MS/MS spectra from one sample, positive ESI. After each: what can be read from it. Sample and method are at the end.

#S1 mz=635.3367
70.0673 | 12
211.1485 | 13 (C16H19+)
213.1289 | 8
217.1201 | 42
229.1624 | 10
231.1147 | 9
244.1377 | 8 (C9H18N5O3+)
277.0919 | 9
294.1817 | 16
314.1712 | 100 (C14H24N3O5+)
315.1774 | 10
341.1870 | 17
342.1873 | 8
419.2531 | 9
Which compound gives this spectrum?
Best ion formula, uncertain: C30H47N6O9+. A better scan would help confirm this. Retention 144 s.

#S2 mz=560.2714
70.0647 | 3
120.0805 | 8 (C8H10N+)
141.1021 | 16 (C7H13N2O+)
142.1098 | 2
169.0961 | 37 (C8H13N2O2+)
170.1033 | 6 (C6H12N5O+)
217.1312 | 7
245.1149 | 100
246.1187 | 13
298.1507 | 7
316.1676 | 5
317.1646 | 3
392.1779 | 7
560.2793 | 2
What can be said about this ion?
Likely CC(N)C(=O)N1CCCC1C(=O)NC(Cc1ccccc1)C(=O)N1CCCC1C(=O)NC(CCC(=O)O)C(=O)O or a close isomer (C27H37N5O8, [M+H]+). Likely class: Polypeptides. Retention 145 s.
Possible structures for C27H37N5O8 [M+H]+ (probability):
- CC(N)C(=O)N1CCCC1C(=O)NC(Cc1ccccc1)C(=O)N1CCCC1C(=O)NC(CCC(=O)O)C(=O)O: 0.78
- none of these: 0.22

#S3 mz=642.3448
115.0861 | 16 (C5H11N2O+)
143.1184 | 11 (C7H15N2O+)
181.0984 | 8 (C9H13N2O2+)
198.1228 | 24 (C9H16N3O2+)
226.1198 | 87 (C10H16N3O3+)
227.1166 | 10 (C14H15N2O+)
284.1243 | 8
355.1602 | 39
356.1725 | 7 (C17H26NO7+)
357.1850 | 11
375.1846 | 17
455.2031 | 27
472.2398 | 100
473.2355 | 20
Which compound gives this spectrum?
Likely formula C28H47N7O10 ([M+H]+, ion C28H48N7O10+). Retention 146 s.

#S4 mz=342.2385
70.0585 | 6
86.0965 | 7 (C5H12N+)
129.0982 | 6
136.0774 | 5 (C8H10NO+)
177.0638 | 4
183.1514 | 10
185.1384 | 4
194.0513 | 4
197.1304 | 4
213.0897 | 4
229.1521 | 100 (C11H21N2O3+ (C6H11NO lost))
230.1546 | 16
237.1528 | 4
249.1486 | 4
What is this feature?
Tentatively diprotin A, CCC(C)C(N)C(=O)N1CCCC1C(=O)NC(C(=O)O)C(C)CC or a related isomer (C17H31N3O4, [M+H]+). Retention 147 s.
Possible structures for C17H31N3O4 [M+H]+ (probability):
- diprotin A, CCC(C)C(N)C(=O)N1CCCC1C(=O)NC(C(=O)O)C(C)CC: 0.32
- CCC(C)C(N)C(=O)N1CCC(C(=O)NC(C(=O)O)C(C)C)CC1: 0.10
- CC(C)CC(N)C(=O)N1CCC(C(=O)NC(C(=O)O)C(C)C)CC1: 0.04
- Ile-Pro-Leu, CCC(C)C(N)C(=O)N1CCCC1C(=O)NC(CC(C)C)C(=O)O: 0.04
- none of these: 0.50

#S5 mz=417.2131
116.0693 | 15
120.0819 | 17 (C8H10N+)
127.0864 | 47 (C6H11N2O+)
155.0804 | 100 (C7H11N2O2+)
185.0916 | 9 (C8H13N2O3+)
202.1067 | 9 (C9H16NO4+)
216.1217 | 15 (C10H18NO4+)
217.1293 | 14 (C8H17N4O3+)
233.0870 | 9 (C7H13N4O5+ (C14H16 lost))
244.1656 | 18 (C11H22N3O3+ (C10H7NO2 lost))
263.1335 | 10 (C9H19N4O5+ (C12H10 lost))
289.0088 | 9
302.1521 | 15 (C16H20N3O3+ (C5H9NO2 lost))
320.1473 | 7 (C17H22NO5+ (C4H7N3 lost))
Identity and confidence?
Best ion formula, uncertain: C21H29N4O5+. Retention 148 s.
Possible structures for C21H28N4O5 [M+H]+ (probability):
- NC(Cc1ccccc1)C(=O)N1CCCC1C(=O)NCC(=O)N1CCCC1C(=O)O: 0.12
- NCC(=O)N1CCCC1C(=O)NC(Cc1ccccc1)C(=O)N1CCCC1C(=O)O (in silico): 0.05
- none of these: 0.83

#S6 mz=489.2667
116.0716 | 22 (C5H10NO2+)
136.0759 | 46 (C8H10NO+)
183.1483 | 70 (C10H19N2O+)
211.1456 | 100
217.1274 | 23 (C8H17N4O3+)
233.1276 | 86 (C13H17N2O2+)
234.1342 | 13 (C10H20NO5+)
244.1315 | 18
245.1323 | 30 (C19H17+)
261.1232 | 66 (C14H17N2O3+)
263.1417 | 27
279.1329 | 49
280.1422 | 14 (C17H18N3O+)
376.1857 | 20 (C19H26N3O5+ (C6H11NO lost))
What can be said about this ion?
Tentatively CC(C)CC(N)C(=O)N1CCCC1C(=O)NC(Cc1ccc(O)cc1)C(=O)N1CCCC1C(=O)O or a related isomer (C25H36N4O6, [M+H]+). Likely class: Polypeptides. Retention 148 s.
Possible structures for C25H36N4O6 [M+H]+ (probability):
- CC(C)CC(N)C(=O)N1CCCC1C(=O)NC(Cc1ccc(O)cc1)C(=O)N1CCCC1C(=O)O: 0.31
- CCC(C)C(N)C(=O)N1CCCC1C(=O)NC(Cc1ccc(O)cc1)C(=O)N1CCCC1C(=O)O (in silico): 0.07
- none of these: 0.62

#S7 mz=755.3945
86.0962 | 5 (C5H12N+)
184.1089 | 11 (C8H14N3O2+)
195.0760 | 6
212.1031 | 86 (C9H14N3O3+)
213.1066 | 9
229.1550 | 100 (C11H21N2O3+)
230.1600 | 10
300.1180 | 5
325.1921 | 6
343.1969 | 6
413.2012 | 7
440.2482 | 67
441.2545 | 19
527.2513 | 7
Annotation?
Likely formula C33H54N8O12 ([M+H]+, ion C33H55N8O12+). Retention 155 s.

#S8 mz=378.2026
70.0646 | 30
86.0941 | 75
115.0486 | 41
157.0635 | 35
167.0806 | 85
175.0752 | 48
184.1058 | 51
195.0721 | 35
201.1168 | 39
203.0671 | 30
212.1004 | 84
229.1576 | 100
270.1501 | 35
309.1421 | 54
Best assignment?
Likely magnesium adduct ion: MgC18H30N2O5+. Retention 156 s.

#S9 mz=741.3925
155.0832 | 39 (C7H11N2O2+)
183.1492 | 29 (C10H19N2O+)
217.1323 | 23 (C13H17N2O+)
230.1150 | 100
231.1136 | 21
252.1344 | 42 (C12H18N3O3+)
302.1537 | 18
337.2193 | 64
365.2222 | 30
440.2531 | 18
484.2915 | 57
512.2863 | 89
513.2908 | 27
741.3920 | 71 (C36H53N8O9+ (precursor))
Annotation?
Tentatively CCC(C)C(NC(=O)C1CCCN1C(=O)CNC(=O)C1CCCN1C(=O)C(N)Cc1ccccc1)C(=O)N1CCCC1C(=O)NC(CC(N)=O)C(=O)O or a related isomer (C36H52N8O9, [M+H]+). Retention 156 s.
Possible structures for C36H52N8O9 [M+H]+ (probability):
- CCC(C)C(NC(=O)C1CCCN1C(=O)CNC(=O)C1CCCN1C(=O)C(N)Cc1ccccc1)C(=O)N1CCCC1C(=O)NC(CC(N)=O)C(=O)O: 0.52
- CC(C)CC(NC(=O)C1CCCN1C(=O)CNC(=O)C1CCCN1C(=O)C(N)Cc1ccccc1)C(=O)N1CCCC1C(=O)NC(CC(N)=O)C(=O)O (in silico): 0.03
- none of these: 0.45

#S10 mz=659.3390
141.1061 | 10
169.0941 | 23
199.1106 | 17 (C14H15O+)
211.1471 | 17 (C16H19+)
217.1327 | 14 (C13H17N2O+)
227.1031 | 24
229.1213 | 16
245.1253 | 10 (C9H17N4O4+)
247.1277 | 12
344.1804 | 100
345.1861 | 22
461.2690 | 8
471.2172 | 8
542.2668 | 8
What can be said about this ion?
Likely formula C32H46N6O9 ([M+H]+, ion C32H47N6O9+). A better scan would help confirm this. Retention 161 s.
Possible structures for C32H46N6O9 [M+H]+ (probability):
- CC(N)C(=O)N1CCCC1C(=O)NC(Cc1ccccc1)C(=O)N1CCCC1C(=O)NC(CCC(=O)O)C(=O)NC(C(=O)O)C(C)C (in silico): 0.20
- none of these: 0.80

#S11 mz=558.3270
136.0726 | 6 (C3H10N3O3+)
166.0858 | 6 (C9H12NO2+)
167.1224 | 5
171.1459 | 5
195.1108 | 6
199.1451 | 6 (C10H19N2O2+)
229.1506 | 9
243.0983 | 5 (C10H15N2O5+)
263.1410 | 78
264.1405 | 25 (C18H18NO+)
360.1930 | 100 (C19H26N3O4+ (C10H18N2O2 lost))
361.1962 | 14
362.2051 | 5
539.2753 | 5
Which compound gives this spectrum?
Likely CC(C)C(N)C(=O)NC(C(=O)N1CCCC1C(=O)N1CCCC1C(=O)NC(Cc1ccccc1)C(=O)O)C(C)C or a close isomer (C29H43N5O6, [M+H]+). Likely class: Polypeptides. Retention 171 s.
Possible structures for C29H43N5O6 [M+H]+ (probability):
- CC(C)C(N)C(=O)NC(C(=O)N1CCCC1C(=O)N1CCCC1C(=O)NC(Cc1ccccc1)C(=O)O)C(C)C: 0.76
- none of these: 0.24

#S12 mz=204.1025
106.0685 | 7
116.0476 | 7 (C8H6N+ (C4H8O2 lost))
117.0522 | 7
118.0681 | 6
120.0446 | 5 (C7H6NO+ (C5H8O lost))
130.0630 | 8
144.0805 | 5 (C10H10N+ (C2H4O2 lost))
146.0612 | 12 (C9H8NO+ (C3H6O lost))
159.0676 | 100
160.0666 | 19
172.0805 | 12
173.0240 | 5
175.0604 | 7
202.1239 | 32
Which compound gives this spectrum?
Best ion formula, uncertain: C12H14NO2+. Retention 171 s.
Possible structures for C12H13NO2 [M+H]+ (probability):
- 1-hydroxy-2-propylquinolin-4-one, CCCc1cc(=O)c2ccccc2n1O: 0.46
- none of these: 0.54

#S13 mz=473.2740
70.0607 | 6
86.0964 | 6 (C5H12N+)
120.0821 | 6 (C8H10N+)
180.0788 | 6
191.0792 | 7
216.1148 | 6
217.1343 | 27 (C13H17N2O+)
218.1387 | 9
229.0106 | 6
229.1546 | 100 (C11H21N2O3+)
234.1682 | 6 (C11H24NO4+)
245.1263 | 9
247.0516 | 11
263.1402 | 9
What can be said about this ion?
Likely formula C25H36N4O5 ([M+H]+, ion C25H37N4O5+). Likely class: Polypeptides. A better scan would help confirm this. Retention 173 s.
Possible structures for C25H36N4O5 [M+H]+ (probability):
- CCC(C)C(NC(=O)C1CCCN1C(=O)C(Cc1ccccc1)NC(=O)C1CCCN1)C(=O)O (in silico): 0.15
- CC(C)CC(NC(=O)C1CCCN1C(=O)C(Cc1ccccc1)NC(=O)C1CCCN1)C(=O)O (in silico): 0.03
- none of these: 0.82

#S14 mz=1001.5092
155.0810 | 33 (C7H11N2O2+)
183.1475 | 22
230.1138 | 70
233.1286 | 20 (C13H17N2O2+)
245.1330 | 30
252.1337 | 79
261.1258 | 48
337.2239 | 98
365.2186 | 100
366.2197 | 20
594.3240 | 97
595.3325 | 24
772.4059 | 24
1001.5118 | 34 (C50H69N10O12+ (precursor))
What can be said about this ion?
Tentatively CCC(C)C(NC(=O)C1CCCN1C(=O)CNC(=O)C1CCCN1C(=O)C(Cc1ccccc1)NC(=O)C1CCCN1C(=O)C(N)Cc1ccc(O)cc1)C(=O)N1CCCC1C(=O)NC(CC(N)=O)C(=O)O or a related isomer (C50H68N10O12, [M+H]+). Likely class: Carboxylic acids and derivatives. Retention 174 s.
Possible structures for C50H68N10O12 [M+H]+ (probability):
- CCC(C)C(NC(=O)C1CCCN1C(=O)CNC(=O)C1CCCN1C(=O)C(Cc1ccccc1)NC(=O)C1CCCN1C(=O)C(N)Cc1ccc(O)cc1)C(=O)N1CCCC1C(=O)NC(CC(N)=O)C(=O)O: 0.38
- none of these: 0.62

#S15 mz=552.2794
86.0963 | 9 (C5H12N+)
155.0781 | 11
183.1502 | 17 (C10H19N2O+)
211.1481 | 11
217.1371 | 10
223.1423 | 15
229.1497 | 32 (C9H22N2NaO3+)
296.1306 | 19
342.1396 | 10
368.6629 | 10
439.1935 | 100
481.1888 | 11
490.1790 | 9
552.2783 | 54 (C27H39N5NaO6+ (precursor))
What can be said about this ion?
Tentatively CCC(C)C(NC(=O)C1CCCN1C(=O)CNC(=O)C1CCCN1C(=O)C(N)Cc1ccccc1)C(=O)O or a related isomer (C27H39N5O6, [M+Na]+). Another ion of the same compound would help confirm this. Retention 177 s.

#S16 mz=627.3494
155.0756 | 41
217.1313 | 31
229.1540 | 74 (C11H21N2O3+)
240.1654 | 27 (C7H22N5O4+)
244.1229 | 22 (C5H18N5O6+)
285.1267 | 21 (C21H17O+)
286.1742 | 24
326.2107 | 26
380.1200 | 35
383.2265 | 42
484.2839 | 29 (C27H38N3O5+ (C5H9N3O2 lost))
527.1902 | 30
624.2452 | 100
625.2504 | 65
Identity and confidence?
Likely formula C32H46N6O7 ([M+H]+, ion C32H47N6O7+). Retention 178 s.
Possible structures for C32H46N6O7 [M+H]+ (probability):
- Isoleucine, L-prolyl-phenylalanyl-prolylglycyl-prolyl-, CCC(C)C(NC(=O)C1CCCN1C(=O)CNC(=O)C1CCCN1C(=O)C(Cc1ccccc1)NC(=O)C1CCCN1)C(=O)O: 0.40
- none of these: 0.60

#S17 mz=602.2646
155.1019 | 9
215.1411 | 10
217.1307 | 100 (C8H17N4O3+)
218.1425 | 11
241.0849 | 9
243.0783 | 17
245.1326 | 24
246.1287 | 15
249.1758 | 11 (C10H25N4OS+)
277.1555 | 10
326.2141 | 9
331.1771 | 10
340.1341 | 10
360.1871 | 12
Identity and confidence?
Likely formula C29H39N5O7S ([M+H]+, ion C29H40N5O7S+). A better scan would help confirm this. Retention 179 s.
Possible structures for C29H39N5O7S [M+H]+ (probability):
- CSCCC(NC(=O)C1CCC(=O)N1)C(=O)N1CCCC1C(=O)NC(Cc1ccccc1)C(=O)N1CCCC1C(=O)O (in silico): 0.18
- none of these: 0.82

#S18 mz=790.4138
155.0795 | 11
217.1347 | 13 (C13H17N2O+)
229.1536 | 100 (C11H21N2O3+)
230.1584 | 10
233.1289 | 18 (C13H17N2O2+)
245.1283 | 9 (C14H17N2O2+)
261.1222 | 15
286.1760 | 26
337.2240 | 7
383.2299 | 90
384.2325 | 21
408.1887 | 8
530.2962 | 11
790.4149 | 31 (C41H56N7O9+ (precursor))
What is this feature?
Likely CCC(C)C(NC(=O)C1CCCN1C(=O)CNC(=O)C1CCCN1C(=O)C(Cc1ccccc1)NC(=O)C1CCCN1C(=O)C(N)Cc1ccc(O)cc1)C(=O)O or a close isomer (C41H55N7O9, [M+H]+). Retention 182 s.
Possible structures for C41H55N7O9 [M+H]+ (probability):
- CCC(C)C(NC(=O)C1CCCN1C(=O)CNC(=O)C1CCCN1C(=O)C(Cc1ccccc1)NC(=O)C1CCCN1C(=O)C(N)Cc1ccc(O)cc1)C(=O)O: 0.71
- none of these: 0.29

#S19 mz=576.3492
178.1288 | 25 (C5H16N5O2+)
183.1497 | 25 (C10H19N2O+)
198.0872 | 15 (C8H12N3O3+)
211.1420 | 30
212.1504 | 11 (C9H18N5O+)
223.1545 | 100
224.1527 | 10 (C10H18N5O+)
227.1016 | 10
229.1507 | 18
251.1487 | 64
263.1354 | 11 (C9H19N4O5+)
326.2103 | 17
327.2104 | 11
456.7041 | 10
Identity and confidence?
Likely formula C28H45N7O6 ([M+H]+, ion C28H46N7O6+). Likely class: Polypeptides. A better scan would help confirm this. Retention 182 s.
Possible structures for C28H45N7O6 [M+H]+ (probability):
- CC(C)CC(NC(=O)C1CCCN1C(=O)C(CC(C)C)NC(=O)C(N)Cc1cnc[nH]1)C(=O)N1CCCC1C(=O)O: 0.30
- CCC(C)C(NC(=O)C1CCCN1C(=O)C(NC(=O)C(N)Cc1cnc[nH]1)C(C)CC)C(=O)N1CCCC1C(=O)O (in silico): 0.03
- CCC(C)C(NC(=O)C(N)Cc1cnc[nH]1)C(=O)N1CCCC1C(=O)NC(CC(C)C)C(=O)N1CCCC1C(=O)O (in silico): 0.03
- none of these: 0.64

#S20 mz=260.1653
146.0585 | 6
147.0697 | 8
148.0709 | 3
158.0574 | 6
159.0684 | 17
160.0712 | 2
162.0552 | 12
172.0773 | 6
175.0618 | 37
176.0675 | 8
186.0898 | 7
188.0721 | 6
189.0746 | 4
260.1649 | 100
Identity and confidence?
Likely calcium adduct ion: CaC15H26N+. Retention 200 s.

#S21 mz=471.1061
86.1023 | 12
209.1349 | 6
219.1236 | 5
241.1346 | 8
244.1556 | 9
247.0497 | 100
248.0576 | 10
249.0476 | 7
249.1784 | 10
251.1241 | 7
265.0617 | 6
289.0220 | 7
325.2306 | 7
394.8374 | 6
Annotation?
Composition C26H16N4NaO4+; not identified further. A better scan would help confirm this. Retention 203 s.

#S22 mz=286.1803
159.0684 | 32
160.0764 | 12 (C10H10NO+ (C8H14O lost))
172.0751 | 14 (C11H10NO+ (C7H14O lost))
174.0548 | 10 (C10H8NO2+ (C8H16 lost))
175.0615 | 32
183.0695 | 14
184.0777 | 32 (C12H10NO+ (C6H14O lost))
185.0847 | 12
186.0833 | 9
188.0689 | 11 (C11H10NO2+ (C7H14 lost))
198.0891 | 55 (C13H12NO+ (C5H12O lost))
226.1193 | 12
284.1620 | 9
286.1800 | 100 (C18H24NO2+ (precursor))
What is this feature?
Tentatively 1-hydroxy-2-(non-1-en-1-yl)quinolin-4-one, CCCCCCCC=Cc1cc(=O)c2ccccc2n1O (C18H23NO2, [M+H]+). Likely class: Quinolines and derivatives. Retention 236 s.
Possible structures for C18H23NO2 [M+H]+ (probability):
- 1-hydroxy-2-(non-1-en-1-yl)quinolin-4-one, CCCCCCCC=Cc1cc(=O)c2ccccc2n1O: 0.54
- CCCCCC=CCc1c(C)c(O)c2ccccc2[n+]1[O-]: 0.09
- none of these: 0.37

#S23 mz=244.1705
130.0646 | 4 (C9H8N+ (C7H14O lost))
145.0516 | 1
158.0568 | 3
159.0683 | 49
160.0727 | 10
168.0829 | 1
172.0753 | 21 (C11H10NO+ (C5H12 lost))
173.0818 | 6
184.0760 | 11
185.0801 | 4
186.0718 | 1
198.0962 | 1
242.1529 | 7
244.1706 | 100 (C16H22NO+ (precursor))
Identity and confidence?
[M+H]+ of C16H21NO, probably HHQ, CCCCCCCc1cc(=O)c2ccccc2[nH]1. Likely class: Quinolines and derivatives. A better scan would help confirm this. Retention 238 s.
Possible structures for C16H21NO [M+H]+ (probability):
- HHQ, CCCCCCCc1cc(=O)c2ccccc2[nH]1: 0.89
- none of these: 0.11

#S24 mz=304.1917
130.0652 | 4
158.0600 | 5 (C10H8NO+ (C8H18O2 lost))
159.0681 | 15
160.0758 | 5 (C10H10NO+ (C8H16O2 lost))
163.0585 | 4
175.0631 | 12
176.0697 | 12 (C10H10NO2+ (C8H16O lost))
184.0779 | 7
188.0673 | 5
198.0889 | 7
202.0898 | 5
286.1792 | 100 (C18H24NO2+ (H2O lost))
287.1830 | 29
304.1930 | 7 (C18H26NO3+ (precursor))
Best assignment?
Best ion formula, uncertain: C18H26NO3+. Retention 242 s.

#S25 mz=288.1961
146.0580 | 5
158.0616 | 10 (C10H8NO+ (C8H18O lost))
159.0680 | 30
162.0554 | 5 (C9H8NO2+ (C9H18 lost))
172.0760 | 15 (C11H10NO+ (C7H16O lost))
175.0611 | 12
176.0643 | 9
184.0742 | 9
185.0818 | 9
186.0844 | 9
189.0778 | 4
198.0918 | 14
286.1826 | 33
288.1956 | 100 (C18H26NO2+ (precursor))
Which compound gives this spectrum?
Composition C18H26NO2+; not identified further. Likely class: Quinolines and derivatives. Retention 247 s.

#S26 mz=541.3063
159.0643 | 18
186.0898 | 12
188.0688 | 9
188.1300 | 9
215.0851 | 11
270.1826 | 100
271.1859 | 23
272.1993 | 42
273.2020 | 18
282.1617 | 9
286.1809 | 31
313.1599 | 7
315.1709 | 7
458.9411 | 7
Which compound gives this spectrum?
Tentatively 2-heptyl-3-hydroxy-4(1H)-Quinolone, CCCCCCCc1nc2ccccc2c(O)c1O or a related isomer (C16H21NO2, [2M+Na]+). Another ion of the same compound would help confirm this. Retention 254 s.

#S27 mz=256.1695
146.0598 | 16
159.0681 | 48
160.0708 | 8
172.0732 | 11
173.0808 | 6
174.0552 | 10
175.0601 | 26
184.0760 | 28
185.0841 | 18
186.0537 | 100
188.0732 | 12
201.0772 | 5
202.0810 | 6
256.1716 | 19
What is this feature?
Likely calcium adduct ion: CaC13H28O2+. Retention 257 s.

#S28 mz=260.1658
146.0596 | 16 (C9H8NO+ (C7H14O lost))
147.0688 | 10
148.0705 | 3
159.0635 | 3
172.0781 | 3
174.0588 | 4
175.0635 | 46
176.0686 | 8
186.0549 | 17
187.0581 | 3
188.0726 | 9 (C11H10NO2+ (C5H12 lost))
189.0747 | 3
258.1476 | 8
260.1652 | 100 (C16H22NO2+ (precursor))
Which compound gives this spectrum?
Likely formula C16H21NO2 ([M+H]+, ion C16H22NO2+). Retention 265 s.
Possible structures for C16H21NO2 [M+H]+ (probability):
- 2-heptyl-3-hydroxy-4(1H)-Quinolone, CCCCCCCc1nc2ccccc2c(O)c1O: 0.38
- none of these: 0.62

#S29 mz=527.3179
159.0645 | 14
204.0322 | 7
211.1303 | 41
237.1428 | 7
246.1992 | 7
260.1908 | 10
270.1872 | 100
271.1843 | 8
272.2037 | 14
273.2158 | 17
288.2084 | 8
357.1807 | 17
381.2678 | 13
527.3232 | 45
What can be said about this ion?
Best ion formula, uncertain: C26H48NaO9+. A better scan would help confirm this. Much of the strong signal is not assigned to this ion. Retention 266 s.

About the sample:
Species: Pseudomonas aeruginosa
MS platform: microTOF LC
Extract: ethyl acetate/methanol
Strain: PA14
Genotype: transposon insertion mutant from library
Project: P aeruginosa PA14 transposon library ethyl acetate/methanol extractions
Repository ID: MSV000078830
